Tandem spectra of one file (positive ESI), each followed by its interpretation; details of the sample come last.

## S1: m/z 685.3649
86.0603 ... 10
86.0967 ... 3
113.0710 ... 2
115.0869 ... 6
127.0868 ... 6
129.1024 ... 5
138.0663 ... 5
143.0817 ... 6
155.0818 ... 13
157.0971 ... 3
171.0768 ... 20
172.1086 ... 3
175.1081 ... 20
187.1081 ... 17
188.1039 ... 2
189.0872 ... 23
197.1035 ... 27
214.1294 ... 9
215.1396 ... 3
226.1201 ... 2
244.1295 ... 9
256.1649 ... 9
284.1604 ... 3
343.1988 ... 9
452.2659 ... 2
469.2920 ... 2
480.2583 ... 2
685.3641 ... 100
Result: Best ion formula, uncertain: C28H49N10O10+. This ion alone may not settle the call. Observed at 39 s.
Peak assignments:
- 86.0603 C4H8NO+
- 86.0967 C5H12N+
- 113.0710 C5H9N2O+
- 115.0869 C5H11N2O+
- 127.0868 C6H11N2O+
- 129.1024 C6H13N2O+
- 138.0663 C6H8N3O+
- 143.0817 C6H11N2O2+
- 155.0818 C7H11N2O2+
- 157.0971 C7H13N2O2+
- 171.0768 C7H11N2O3+
- 172.1086 C7H14N3O2+
- 175.1081 C7H15N2O3+
- 187.1081 C8H15N2O3+
- 188.1039 C7H14N3O3+
- 189.0872 C7H13N2O4+
- 197.1035 C8H13N4O2+
- 214.1294 C8H16N5O2+
- 215.1396 C10H19N2O3+
- 244.1295 C10H18N3O4+
- 256.1649 C12H22N3O3+
- 284.1604 C13H22N3O4+
- 685.3641 C28H49N10O10+ precursor

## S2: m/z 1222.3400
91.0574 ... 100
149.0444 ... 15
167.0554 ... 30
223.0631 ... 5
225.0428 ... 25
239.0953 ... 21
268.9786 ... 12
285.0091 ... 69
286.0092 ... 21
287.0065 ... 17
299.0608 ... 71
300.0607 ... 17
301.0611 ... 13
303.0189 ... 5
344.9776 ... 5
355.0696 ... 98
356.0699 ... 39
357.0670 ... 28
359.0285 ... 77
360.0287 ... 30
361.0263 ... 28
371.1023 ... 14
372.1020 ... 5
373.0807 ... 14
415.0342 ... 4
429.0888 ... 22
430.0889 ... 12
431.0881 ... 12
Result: Reads as siloxane background ion. Observed at 400 s.

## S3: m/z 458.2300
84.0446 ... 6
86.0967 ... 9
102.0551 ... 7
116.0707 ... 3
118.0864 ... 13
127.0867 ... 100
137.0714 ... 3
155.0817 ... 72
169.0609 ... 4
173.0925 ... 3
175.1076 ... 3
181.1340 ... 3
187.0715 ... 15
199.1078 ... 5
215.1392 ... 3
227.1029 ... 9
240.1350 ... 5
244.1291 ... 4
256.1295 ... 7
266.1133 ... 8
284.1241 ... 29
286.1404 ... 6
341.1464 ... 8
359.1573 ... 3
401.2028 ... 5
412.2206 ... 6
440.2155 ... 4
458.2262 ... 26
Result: Candidate ion formulas, none certain: C24H32N3O6+ (86% of fragment height). Small ions: 155.0817 C7H11N2O2+, 127.0867 C6H11N2O+, 118.0864 C5H12NO2+, 102.0551 C4H8NO2+, 86.0967 C5H12N+, 84.0446 C4H6NO+. Observed at 65 s.

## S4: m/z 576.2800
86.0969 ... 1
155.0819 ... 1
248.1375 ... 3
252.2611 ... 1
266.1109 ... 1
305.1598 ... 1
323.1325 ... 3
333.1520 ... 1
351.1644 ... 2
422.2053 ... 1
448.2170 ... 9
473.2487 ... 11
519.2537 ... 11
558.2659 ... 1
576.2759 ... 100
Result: Small ions: 155.0819 C7H11N2O2+, 86.0969 C5H12N+. Observed at 76 s.

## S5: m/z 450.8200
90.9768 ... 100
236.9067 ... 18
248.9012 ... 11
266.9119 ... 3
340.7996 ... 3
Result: Reads as inorganic or metal-containing ion. Observed at 468 s.

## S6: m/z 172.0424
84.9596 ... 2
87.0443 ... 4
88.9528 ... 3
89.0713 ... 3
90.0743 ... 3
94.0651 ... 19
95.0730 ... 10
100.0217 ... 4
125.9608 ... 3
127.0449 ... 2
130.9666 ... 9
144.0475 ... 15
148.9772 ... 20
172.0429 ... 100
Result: Ion formula C7H10NO2S+; adduct and structure open. Observed at 227 s.
Peak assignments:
- 87.0443 C4H7O2+
- 94.0651 C6H8N+
- 100.0217 C4H6NS+
- 144.0475 C6H10NOS+
- 172.0429 C7H10NO2S+ precursor

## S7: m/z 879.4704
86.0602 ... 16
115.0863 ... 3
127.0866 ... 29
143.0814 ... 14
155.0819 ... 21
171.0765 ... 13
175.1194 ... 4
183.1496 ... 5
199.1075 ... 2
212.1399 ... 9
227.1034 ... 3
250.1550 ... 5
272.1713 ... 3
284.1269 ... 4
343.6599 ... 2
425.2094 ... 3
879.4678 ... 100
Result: Small ions: 171.0765 C7H11N2O3+, 155.0819 C7H11N2O2+, 143.0814 C6H11N2O2+, 127.0866 C6H11N2O+, 115.0863 C5H11N2O+, 86.0602 C4H8NO+. Observed at 90 s.

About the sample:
Source: Pseudomonas sp. 1606
Mass spectrometer: Q Exactive
Preparation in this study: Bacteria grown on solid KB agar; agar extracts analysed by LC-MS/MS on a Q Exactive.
Time: 24 h
Dataset: Pseud Bac interaction
